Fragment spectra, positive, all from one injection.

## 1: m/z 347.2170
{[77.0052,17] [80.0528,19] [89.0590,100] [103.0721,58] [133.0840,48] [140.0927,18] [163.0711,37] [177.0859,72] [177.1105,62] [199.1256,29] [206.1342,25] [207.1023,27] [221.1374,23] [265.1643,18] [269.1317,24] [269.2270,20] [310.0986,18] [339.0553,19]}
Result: By mass alone: 89.0590 C4H9O2+. Observed at 4.6 min.

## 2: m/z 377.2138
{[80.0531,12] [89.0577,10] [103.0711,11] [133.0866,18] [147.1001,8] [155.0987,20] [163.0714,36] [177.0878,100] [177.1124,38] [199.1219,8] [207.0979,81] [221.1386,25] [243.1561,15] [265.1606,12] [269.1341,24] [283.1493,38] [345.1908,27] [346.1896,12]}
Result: [M+H]+ of C14H28N6O6, probably COCN(CO)c1nc(N(COC)COC)nc(N(COC)COC)n1. Observed at 4.6 min.
Peaks: m/z 283.1493 C11H19N6O3+; m/z 269.1341 C12H19N3O4+•; m/z 265.1606 C8H21N6O4+; m/z 221.1386 C11H17N4O+; m/z 207.0979 C8H11N6O+; m/z 177.1124 C9H13N4+; m/z 177.0878 C7H9N6+; m/z 163.0714 C6H7N6+; m/z 147.1001 C7H15O3+
Candidates for C14H28N6O6 [M+H]+, with the chance of each: COCN(CO)c1nc(N(COC)COC)nc(N(COC)COC)n1, p=0.81; not listed, p=0.19

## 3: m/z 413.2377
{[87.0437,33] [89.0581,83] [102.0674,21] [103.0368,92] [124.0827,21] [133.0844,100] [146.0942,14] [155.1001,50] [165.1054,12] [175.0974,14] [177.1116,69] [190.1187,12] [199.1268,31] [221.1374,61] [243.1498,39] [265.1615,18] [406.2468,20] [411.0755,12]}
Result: Likely formula C18H36O10 ([M+H]+, ion C18H37O10+). Some main peaks are unassigned, so the spectrum may be mixed. Observed at 4.6 min.

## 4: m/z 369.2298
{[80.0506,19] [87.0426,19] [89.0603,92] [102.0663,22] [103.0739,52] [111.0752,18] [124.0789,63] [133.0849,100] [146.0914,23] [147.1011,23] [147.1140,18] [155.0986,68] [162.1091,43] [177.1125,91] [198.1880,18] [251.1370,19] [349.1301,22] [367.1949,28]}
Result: By mass alone: 147.1011 C7H15O3+, 146.0914 C5H12N3O2+, 133.0849 C6H13O3+. Observed at 4.6 min.

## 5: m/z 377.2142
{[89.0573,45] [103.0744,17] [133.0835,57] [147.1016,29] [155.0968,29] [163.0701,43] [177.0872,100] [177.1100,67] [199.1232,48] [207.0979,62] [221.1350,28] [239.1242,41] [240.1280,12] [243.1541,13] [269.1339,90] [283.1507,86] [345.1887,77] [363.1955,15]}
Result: [M+H]+ of C14H28N6O6, probably COCN(CO)c1nc(N(COC)COC)nc(N(COC)COC)n1. Observed at 4.6 min.
Peaks: m/z 363.1955 C13H27N6O6+; m/z 283.1507 C13H21N3O4+•; m/z 243.1541 C9H19N6O2+; m/z 239.1242 C11H17N3O3+•; m/z 221.1350 C6H17N6O3+; m/z 207.0979 C8H11N6O+; m/z 177.1100 C8H17O4+; m/z 177.0872 C7H9N6+; m/z 163.0701 C5H11N2O4+; m/z 103.0744 C5H11O2+
Candidates for C14H28N6O6 [M+H]+, with the chance of each: COCN(CO)c1nc(N(COC)COC)nc(N(COC)COC)n1, p=0.73; COCN(COC)c1nc(N(COC)COC)nc(N(COC)OC)n1, p=0.05; not listed, p=0.22

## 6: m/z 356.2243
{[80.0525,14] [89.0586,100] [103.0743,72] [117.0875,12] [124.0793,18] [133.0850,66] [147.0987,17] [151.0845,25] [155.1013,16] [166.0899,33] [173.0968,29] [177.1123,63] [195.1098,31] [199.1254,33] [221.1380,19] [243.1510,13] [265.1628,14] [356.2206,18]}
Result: By mass alone: 133.0850 C6H13O3+, 89.0586 C4H9O2+. Observed at 4.6 min.

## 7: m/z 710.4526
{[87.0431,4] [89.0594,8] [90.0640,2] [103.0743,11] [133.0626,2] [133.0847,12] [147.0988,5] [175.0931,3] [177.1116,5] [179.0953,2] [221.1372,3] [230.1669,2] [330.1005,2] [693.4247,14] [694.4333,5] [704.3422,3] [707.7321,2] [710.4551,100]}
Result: Mass differences fit NH3 to 693.4247. By mass alone: 89.0594 C4H9O2+, 87.0431 C4H7O2+. Observed at 4.6 min.

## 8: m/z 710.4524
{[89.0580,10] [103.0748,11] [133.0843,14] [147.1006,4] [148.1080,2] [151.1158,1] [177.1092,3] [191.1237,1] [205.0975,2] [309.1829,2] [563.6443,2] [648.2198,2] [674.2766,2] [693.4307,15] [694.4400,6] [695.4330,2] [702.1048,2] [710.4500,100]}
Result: Best ion formula, uncertain: C31H68NO16+. Observed at 4.6 min.

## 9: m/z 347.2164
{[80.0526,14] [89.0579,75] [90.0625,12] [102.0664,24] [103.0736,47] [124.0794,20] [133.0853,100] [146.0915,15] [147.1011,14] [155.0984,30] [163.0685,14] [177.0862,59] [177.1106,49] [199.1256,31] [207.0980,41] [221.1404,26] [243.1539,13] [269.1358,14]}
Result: By mass alone: 147.1011 C7H15O3+, 146.0915 C5H12N3O2+, 133.0853 C6H13O3+. Observed at 4.6 min.

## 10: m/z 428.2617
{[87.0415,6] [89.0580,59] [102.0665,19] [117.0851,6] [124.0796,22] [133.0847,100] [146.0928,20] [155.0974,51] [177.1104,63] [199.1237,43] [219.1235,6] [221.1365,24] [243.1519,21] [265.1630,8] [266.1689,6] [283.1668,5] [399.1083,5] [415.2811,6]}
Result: Best ion formula, uncertain: C22H38NO7+. This spectrum alone may not be enough to confirm it. Observed at 4.7 min.
Peaks: m/z 283.1668 C19H23O2+; m/z 265.1630 C12H25O6+; m/z 221.1365 C10H21O5+; m/z 177.1104 C8H17O4+; m/z 133.0847 C6H13O3+

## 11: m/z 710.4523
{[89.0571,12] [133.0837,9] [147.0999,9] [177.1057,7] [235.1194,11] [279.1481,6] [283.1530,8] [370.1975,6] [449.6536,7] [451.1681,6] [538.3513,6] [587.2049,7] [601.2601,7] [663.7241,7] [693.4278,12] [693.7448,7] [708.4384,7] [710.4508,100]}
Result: Best ion formula, uncertain: C31H68NO16+. A better scan would help confirm this. Observed at 4.7 min.

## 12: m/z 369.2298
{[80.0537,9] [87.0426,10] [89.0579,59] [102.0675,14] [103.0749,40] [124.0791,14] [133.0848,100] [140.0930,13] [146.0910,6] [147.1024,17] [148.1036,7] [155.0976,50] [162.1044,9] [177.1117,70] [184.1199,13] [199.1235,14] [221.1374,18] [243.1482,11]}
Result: By mass alone: 146.0910 C5H12N3O2+, 133.0848 C6H13O3+, 103.0749 C5H11O2+. Observed at 4.7 min.

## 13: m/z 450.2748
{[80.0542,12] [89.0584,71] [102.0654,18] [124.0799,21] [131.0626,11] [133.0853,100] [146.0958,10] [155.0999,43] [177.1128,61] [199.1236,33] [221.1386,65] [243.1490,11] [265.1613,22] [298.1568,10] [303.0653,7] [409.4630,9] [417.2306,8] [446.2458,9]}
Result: By mass alone: 146.0958 C10H12N+, 133.0853 C6H13O3+, 102.0654 C3H8N3O+, 89.0584 C4H9O2+. Observed at 4.7 min.

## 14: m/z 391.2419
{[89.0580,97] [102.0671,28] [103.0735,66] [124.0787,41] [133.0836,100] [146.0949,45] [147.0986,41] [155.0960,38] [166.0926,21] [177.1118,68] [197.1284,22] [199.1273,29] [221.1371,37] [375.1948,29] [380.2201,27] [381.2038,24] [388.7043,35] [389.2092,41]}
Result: By mass alone: 146.0949 C10H12N+. Observed at 4.7 min.

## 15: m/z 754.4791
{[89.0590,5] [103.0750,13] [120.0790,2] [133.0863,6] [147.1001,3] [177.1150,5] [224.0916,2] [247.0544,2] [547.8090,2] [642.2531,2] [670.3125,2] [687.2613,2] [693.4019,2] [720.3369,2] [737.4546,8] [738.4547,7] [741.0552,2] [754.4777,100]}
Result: [M+NH4]+ of C33H68O17, probably COCCOCCOCCOCCOCCOCCOCCOCCOCCOCCOCCOCCOCCOCCOCCOCCO. Observed at 4.7 min.

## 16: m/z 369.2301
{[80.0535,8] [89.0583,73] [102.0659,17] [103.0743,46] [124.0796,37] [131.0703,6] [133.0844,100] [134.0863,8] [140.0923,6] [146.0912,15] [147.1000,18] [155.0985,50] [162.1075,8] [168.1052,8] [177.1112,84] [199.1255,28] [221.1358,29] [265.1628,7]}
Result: By mass alone: 146.0912 C5H12N3O2+, 140.0923 C5H10N5+. Observed at 4.7 min.

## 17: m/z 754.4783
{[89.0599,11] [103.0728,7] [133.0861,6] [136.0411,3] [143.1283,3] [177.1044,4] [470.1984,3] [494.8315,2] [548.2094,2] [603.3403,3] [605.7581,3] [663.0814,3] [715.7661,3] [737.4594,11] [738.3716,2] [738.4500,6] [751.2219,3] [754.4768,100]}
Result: Best ion formula, uncertain: C33H72NO17+. A better scan would help confirm this. Observed at 4.7 min.

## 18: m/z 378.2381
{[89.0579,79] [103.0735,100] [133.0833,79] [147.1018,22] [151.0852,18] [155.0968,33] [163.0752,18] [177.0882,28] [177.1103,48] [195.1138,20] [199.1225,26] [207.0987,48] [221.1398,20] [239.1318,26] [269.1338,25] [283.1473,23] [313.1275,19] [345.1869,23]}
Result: Tentative formulas, best first: C20H32N3O4+ 0.13. Observed at 4.7 min.

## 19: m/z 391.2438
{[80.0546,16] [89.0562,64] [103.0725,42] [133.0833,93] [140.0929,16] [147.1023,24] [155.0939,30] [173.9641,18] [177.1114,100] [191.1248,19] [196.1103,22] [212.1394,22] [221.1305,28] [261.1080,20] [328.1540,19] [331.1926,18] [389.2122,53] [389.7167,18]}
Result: No confident match or formula. Observed at 4.8 min.

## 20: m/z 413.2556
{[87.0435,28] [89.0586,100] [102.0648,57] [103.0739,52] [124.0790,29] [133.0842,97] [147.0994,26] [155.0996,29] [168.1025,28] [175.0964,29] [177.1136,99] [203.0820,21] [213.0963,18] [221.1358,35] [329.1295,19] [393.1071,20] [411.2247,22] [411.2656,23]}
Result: By mass alone: 102.0648 C3H8N3O+, 89.0586 C4H9O2+, 87.0435 C4H7O2+. Observed at 4.8 min.

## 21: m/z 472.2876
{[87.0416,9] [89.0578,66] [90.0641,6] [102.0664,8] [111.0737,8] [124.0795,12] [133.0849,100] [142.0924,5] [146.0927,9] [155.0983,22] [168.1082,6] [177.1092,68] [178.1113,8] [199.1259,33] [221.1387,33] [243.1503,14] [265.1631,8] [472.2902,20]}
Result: By mass alone: 133.0849 C6H13O3+. Observed at 4.8 min.

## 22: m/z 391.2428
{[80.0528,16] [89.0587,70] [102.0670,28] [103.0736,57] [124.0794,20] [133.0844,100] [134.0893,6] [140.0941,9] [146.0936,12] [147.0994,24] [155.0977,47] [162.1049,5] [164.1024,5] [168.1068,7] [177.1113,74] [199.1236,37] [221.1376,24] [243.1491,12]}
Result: Tentative formulas, best first: C18H35N2O7+ 0.09. By mass alone: 89.0587 C4H9O2+. Observed at 4.8 min.

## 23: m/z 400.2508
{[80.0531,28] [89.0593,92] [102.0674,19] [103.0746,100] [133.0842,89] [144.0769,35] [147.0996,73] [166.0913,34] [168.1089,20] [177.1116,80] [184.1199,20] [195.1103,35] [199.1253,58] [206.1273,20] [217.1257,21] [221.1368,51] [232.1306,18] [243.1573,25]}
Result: By mass alone: 103.0746 C5H11O2+, 89.0593 C4H9O2+. Observed at 4.8 min.

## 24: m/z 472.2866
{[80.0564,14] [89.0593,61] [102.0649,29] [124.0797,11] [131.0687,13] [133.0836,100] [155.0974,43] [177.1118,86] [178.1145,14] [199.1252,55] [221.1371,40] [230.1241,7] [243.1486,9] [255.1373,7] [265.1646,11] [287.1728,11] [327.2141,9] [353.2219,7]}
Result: By mass alone: 102.0649 C3H8N3O+, 89.0593 C4H9O2+. Observed at 4.8 min.

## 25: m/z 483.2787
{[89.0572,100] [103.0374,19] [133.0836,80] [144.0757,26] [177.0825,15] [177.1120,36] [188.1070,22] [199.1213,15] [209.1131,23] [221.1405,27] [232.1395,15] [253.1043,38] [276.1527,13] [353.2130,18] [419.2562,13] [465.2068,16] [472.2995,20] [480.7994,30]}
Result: By mass alone: 144.0757 C5H10N3O2+. Observed at 4.8 min.

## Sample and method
Study organism: Sediment community
Instrument: maXis
Extract: methanol
Method: maXis
Material: sediment extract
Study: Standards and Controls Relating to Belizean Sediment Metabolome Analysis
Keywords: Sediment metabolome
